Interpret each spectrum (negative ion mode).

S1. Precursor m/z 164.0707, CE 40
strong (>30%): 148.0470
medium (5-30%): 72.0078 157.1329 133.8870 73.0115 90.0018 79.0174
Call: The ion is C9H10NO2-. This scan alone may not settle the call. Much of the strong signal is not assigned to this ion. Retention time: 407 s.

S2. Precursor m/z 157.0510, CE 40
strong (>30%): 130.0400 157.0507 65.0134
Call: Tentative composition C7H9O4-. Much of the strong signal is not assigned to this ion. Retention time: 125 s.

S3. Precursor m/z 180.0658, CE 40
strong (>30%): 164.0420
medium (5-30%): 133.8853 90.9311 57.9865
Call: Tentative composition C9H10NO3-. Much of the strong signal is not assigned to this ion. Retention time: 558 s.

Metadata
Acquired on: Thermo Q Exactive Orbitrap
Run type: medium control
Material: DMEM with 10% fetal bovine serum
Treatment: untreated
Run details: group: NT; chromatography: HILIC; SeQuant ZIC-pHILIC 5um polymer, 150x2.1mm
Data set: Identifying a tryptophan derivative in hydrogen peroxide-treated cell culture medium
